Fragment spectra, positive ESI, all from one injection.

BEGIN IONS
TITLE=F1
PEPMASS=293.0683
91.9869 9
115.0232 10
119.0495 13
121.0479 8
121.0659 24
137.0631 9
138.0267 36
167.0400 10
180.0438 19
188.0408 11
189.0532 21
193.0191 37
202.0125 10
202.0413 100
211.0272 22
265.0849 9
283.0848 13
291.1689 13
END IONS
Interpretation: Small ions: 121.0659 C8H9O+. tR 102 s.

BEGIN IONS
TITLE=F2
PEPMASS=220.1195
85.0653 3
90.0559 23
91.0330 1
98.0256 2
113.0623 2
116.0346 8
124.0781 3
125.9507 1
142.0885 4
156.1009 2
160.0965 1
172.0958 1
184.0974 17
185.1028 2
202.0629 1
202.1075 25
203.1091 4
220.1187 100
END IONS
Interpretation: Likely pantothenic acid, CC(C)(CO)C(O)C(=O)NCCC(=O)O (C9H17NO5, [M+H]+). Class: Organooxygen compounds. This scan alone may not settle the call. tR 74 s.
Candidates for C9H17NO5 [M+H]+, with the chance of each: pantothenic acid, CC(C)(CO)C(O)C(=O)NCCC(=O)O (0.82); not listed (0.18)
Peak formulas, by exact mass: 85.0653 C5H9O+; 90.0559 C3H8NO2+; 116.0346 C4H6NO3+; 184.0974 C9H14NO3+; 202.1075 C9H16NO4+; 220.1187 C9H18NO5+ precursor

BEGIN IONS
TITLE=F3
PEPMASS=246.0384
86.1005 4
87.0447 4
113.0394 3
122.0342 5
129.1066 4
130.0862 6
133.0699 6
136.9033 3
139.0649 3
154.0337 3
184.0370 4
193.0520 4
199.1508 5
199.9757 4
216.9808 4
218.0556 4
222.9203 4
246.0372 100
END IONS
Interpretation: Ion formula probably C10H9NNaO5+. Another ion of the same compound would help confirm this. tR 38 s.

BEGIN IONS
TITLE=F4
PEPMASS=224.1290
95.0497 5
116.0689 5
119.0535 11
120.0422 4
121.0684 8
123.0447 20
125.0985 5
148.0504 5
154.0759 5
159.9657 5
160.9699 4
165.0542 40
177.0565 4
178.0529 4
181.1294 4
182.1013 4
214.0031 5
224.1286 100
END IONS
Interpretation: Ion formula probably C12H18NO3+. tR 31 s.

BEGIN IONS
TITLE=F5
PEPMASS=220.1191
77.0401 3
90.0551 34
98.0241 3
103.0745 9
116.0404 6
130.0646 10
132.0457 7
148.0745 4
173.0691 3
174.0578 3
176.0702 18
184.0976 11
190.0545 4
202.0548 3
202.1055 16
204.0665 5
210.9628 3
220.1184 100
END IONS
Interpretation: Ion formula C9H18NO5+; adduct and structure open. This scan alone may not settle the call. tR 63 s.

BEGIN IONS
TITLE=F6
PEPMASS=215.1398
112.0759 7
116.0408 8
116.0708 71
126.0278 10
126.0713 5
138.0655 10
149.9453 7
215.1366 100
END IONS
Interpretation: Tentative formulas, best first: C10H19N2O3+ 0.18. Small ions: 116.0708 C5H10NO2+. tR 56 s.

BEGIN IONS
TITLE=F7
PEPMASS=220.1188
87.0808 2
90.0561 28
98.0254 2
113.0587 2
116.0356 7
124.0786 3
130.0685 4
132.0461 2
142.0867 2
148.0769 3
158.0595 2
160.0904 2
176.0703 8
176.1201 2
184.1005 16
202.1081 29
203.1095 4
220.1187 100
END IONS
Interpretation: [M+H]+ of C9H17NO5; best candidate, uncertain: pantothenic acid, CC(C)(CO)C(O)C(=O)NCCC(=O)O. This scan alone may not settle the call. tR 65 s.
Candidates for C9H17NO5 [M+H]+, with the chance of each: pantothenic acid, CC(C)(CO)C(O)C(=O)NCCC(=O)O (0.54); 2-[(2,4-dihydroxy-3,3-dimethylbutanoyl)amino]propanoic acid, CC(NC(=O)C(O)C(C)(C)CO)C(=O)O (0.03); not listed (0.43)
Peak formulas, by exact mass: 87.0808 C5H11O+; 90.0561 C3H8NO2+; 116.0356 C4H6NO3+; 132.0461 C8H6NO+; 142.0867 C7H12NO2+; 148.0769 C9H10NO+; 202.1081 C9H16NO4+; 220.1187 C9H18NO5+ precursor

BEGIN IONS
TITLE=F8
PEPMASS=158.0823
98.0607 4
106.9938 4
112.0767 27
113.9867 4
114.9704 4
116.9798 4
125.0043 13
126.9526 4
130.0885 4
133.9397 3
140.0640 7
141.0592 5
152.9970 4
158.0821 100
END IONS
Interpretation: Ion formula probably C7H12NO3+. This scan alone may not settle the call. tR 53 s.

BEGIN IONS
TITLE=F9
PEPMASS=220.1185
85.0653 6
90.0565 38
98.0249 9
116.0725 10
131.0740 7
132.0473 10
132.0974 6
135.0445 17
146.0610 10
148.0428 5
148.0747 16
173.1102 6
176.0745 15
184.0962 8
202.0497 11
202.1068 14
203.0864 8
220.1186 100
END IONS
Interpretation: [M+H]+ of C9H17NO5; best candidate, uncertain: pantothenic acid, CC(C)(CO)C(O)C(=O)NCCC(=O)O. tR 62 s.

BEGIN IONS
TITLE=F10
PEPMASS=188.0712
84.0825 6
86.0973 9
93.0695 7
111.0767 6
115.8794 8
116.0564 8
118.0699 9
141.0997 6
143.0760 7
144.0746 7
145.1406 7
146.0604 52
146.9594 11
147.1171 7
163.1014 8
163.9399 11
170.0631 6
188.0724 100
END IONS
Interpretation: Ion formula probably C11H10NO2+. tR 104 s.

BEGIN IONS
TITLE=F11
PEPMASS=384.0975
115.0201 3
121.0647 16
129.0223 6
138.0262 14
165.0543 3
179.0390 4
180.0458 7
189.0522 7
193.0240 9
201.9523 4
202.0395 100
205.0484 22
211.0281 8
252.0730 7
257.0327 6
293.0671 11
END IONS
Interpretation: Tentative formulas, best first: C17H17F3N3O2S+ 0.30. tR 104 s.

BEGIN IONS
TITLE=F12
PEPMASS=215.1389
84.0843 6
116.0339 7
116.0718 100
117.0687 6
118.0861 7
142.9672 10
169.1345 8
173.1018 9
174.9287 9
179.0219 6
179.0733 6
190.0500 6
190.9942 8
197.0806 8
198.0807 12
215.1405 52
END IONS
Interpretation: Likely formula C10H18N2O3 ([M+H]+, ion C10H19N2O3+). Class: Carboxylic acids and derivatives. tR 51 s.
Candidates for C10H18N2O3 [M+H]+, with the chance of each: Valylproline, CC(C)C(N)C(=O)N1CCCC1C(=O)O (0.26); not listed (0.74)
Peak formulas, by exact mass: 116.0339 C4H6NO3+; 116.0718 C5H10NO2+; 118.0861 C5H12NO2+; 169.1345 C9H17N2O+; 215.1405 C10H19N2O3+ precursor

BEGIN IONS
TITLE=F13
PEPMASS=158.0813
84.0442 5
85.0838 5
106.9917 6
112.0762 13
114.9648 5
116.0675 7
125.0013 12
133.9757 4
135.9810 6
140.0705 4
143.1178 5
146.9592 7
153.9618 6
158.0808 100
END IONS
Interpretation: Likely formula C7H11NO3 ([M+H]+, ion C7H12NO3+). tR 52 s.

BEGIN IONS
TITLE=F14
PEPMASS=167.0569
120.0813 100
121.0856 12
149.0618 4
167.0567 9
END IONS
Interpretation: Ion formula probably C6H7N4O2+. Much of the strong signal is not assigned to this ion. tR 54 s.

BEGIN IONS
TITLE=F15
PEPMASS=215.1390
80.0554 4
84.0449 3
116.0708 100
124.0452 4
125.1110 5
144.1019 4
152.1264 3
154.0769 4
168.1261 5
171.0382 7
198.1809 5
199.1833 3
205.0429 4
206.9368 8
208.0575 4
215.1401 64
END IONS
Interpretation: Likely formula C10H18N2O3 ([M+H]+, ion C10H19N2O3+). tR 52 s.
Peak formulas, by exact mass: 116.0708 C5H10NO2+; 144.1019 C7H14NO2+; 215.1401 C10H19N2O3+ precursor

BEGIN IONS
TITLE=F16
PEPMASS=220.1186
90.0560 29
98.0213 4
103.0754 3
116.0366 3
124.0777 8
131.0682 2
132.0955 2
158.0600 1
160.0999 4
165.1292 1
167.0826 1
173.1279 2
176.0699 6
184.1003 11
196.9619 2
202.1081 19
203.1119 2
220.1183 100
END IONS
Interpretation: [M+H]+ of C9H17NO5; best candidate, uncertain: pantothenic acid, CC(C)(CO)C(O)C(=O)NCCC(=O)O. This scan alone may not settle the call. tR 66 s.
Candidates for C9H17NO5 [M+H]+, with the chance of each: pantothenic acid, CC(C)(CO)C(O)C(=O)NCCC(=O)O (0.54); 2-[(2,4-dihydroxy-3,3-dimethylbutanoyl)amino]propanoic acid, CC(NC(=O)C(O)C(C)(C)CO)C(=O)O (0.03); not listed (0.43)
Peak formulas, by exact mass: 90.0560 C3H8NO2+; 103.0754 C5H11O2+; 202.1081 C9H16NO4+; 220.1183 C9H18NO5+ precursor

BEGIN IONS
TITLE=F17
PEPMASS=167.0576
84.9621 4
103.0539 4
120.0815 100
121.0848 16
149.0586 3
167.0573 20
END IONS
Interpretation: Ion formula probably C6H7N4O2+. Much of the strong signal is not assigned to this ion. tR 56 s.

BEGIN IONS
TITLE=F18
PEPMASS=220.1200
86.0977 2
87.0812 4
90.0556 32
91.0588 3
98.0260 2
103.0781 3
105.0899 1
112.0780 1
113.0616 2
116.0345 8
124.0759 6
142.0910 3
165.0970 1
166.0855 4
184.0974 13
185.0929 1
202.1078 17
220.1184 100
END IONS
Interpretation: Small ions: 116.0345 C4H6NO3+, 90.0556 C3H8NO2+, 87.0812 C5H11O+, 86.0977 C5H12N+. tR 74 s.

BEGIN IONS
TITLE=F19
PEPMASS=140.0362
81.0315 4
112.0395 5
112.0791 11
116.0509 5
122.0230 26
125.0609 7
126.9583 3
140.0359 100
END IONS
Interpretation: Small ions: 112.0395 C5H6NO2+. tR 33 s.

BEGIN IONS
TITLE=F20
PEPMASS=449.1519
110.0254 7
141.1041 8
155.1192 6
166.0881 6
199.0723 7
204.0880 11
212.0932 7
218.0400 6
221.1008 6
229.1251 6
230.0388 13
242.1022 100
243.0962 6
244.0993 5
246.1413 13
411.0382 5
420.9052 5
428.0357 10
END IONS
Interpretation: Small ions: 166.0881 C9H12NO2+, 155.1192 C8H15N2O+. tR 69 s.

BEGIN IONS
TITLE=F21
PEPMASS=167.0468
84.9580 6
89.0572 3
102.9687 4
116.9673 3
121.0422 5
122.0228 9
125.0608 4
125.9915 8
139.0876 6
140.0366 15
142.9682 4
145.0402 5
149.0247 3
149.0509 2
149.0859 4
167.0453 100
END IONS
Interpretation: Neutral losses: HCN to 140.0366, CH2O2 to 121.0422. tR 76 s.

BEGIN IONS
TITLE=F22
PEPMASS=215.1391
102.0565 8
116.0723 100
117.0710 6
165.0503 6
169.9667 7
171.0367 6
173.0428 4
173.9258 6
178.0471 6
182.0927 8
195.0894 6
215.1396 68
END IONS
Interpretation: Ion formula C10H19N2O3+; adduct and structure open. This scan alone may not settle the call. Much of the strong signal is not assigned to this ion. tR 53 s.

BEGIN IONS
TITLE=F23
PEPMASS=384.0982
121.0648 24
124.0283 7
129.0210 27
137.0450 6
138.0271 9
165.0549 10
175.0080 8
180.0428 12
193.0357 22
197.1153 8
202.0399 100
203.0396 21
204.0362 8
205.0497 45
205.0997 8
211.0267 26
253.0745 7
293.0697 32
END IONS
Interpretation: No confident match or formula. tR 104 s.

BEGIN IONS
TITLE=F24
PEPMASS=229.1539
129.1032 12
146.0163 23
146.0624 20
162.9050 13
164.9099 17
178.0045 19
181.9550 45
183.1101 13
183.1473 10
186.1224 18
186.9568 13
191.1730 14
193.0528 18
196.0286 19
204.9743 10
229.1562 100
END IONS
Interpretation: Ion formula probably C11H21N2O3+. This scan alone may not settle the call. Much of the strong signal is not assigned to this ion. tR 75 s.

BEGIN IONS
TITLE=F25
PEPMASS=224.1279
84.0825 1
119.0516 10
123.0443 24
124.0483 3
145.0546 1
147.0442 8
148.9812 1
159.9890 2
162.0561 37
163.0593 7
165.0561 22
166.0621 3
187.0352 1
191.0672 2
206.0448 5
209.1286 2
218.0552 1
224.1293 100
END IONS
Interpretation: Ion formula probably C12H18NO3+. This scan alone may not settle the call. tR 36 s.
Peak formulas, by exact mass: 123.0443 C7H7O2+; 147.0442 C9H7O2+; 162.0561 C9H8NO2+; 165.0561 C9H9O3+; 224.1293 C12H18NO3+ precursor

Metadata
Organism: Homo sapiens
Acquired on: maXis
Study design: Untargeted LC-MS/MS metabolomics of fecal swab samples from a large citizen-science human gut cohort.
Material: feces
Clinical group: unhealthy (not otherwise specified)
Extract: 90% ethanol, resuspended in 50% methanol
Study: AmericanGut3K dataset
Keywords: Fecal
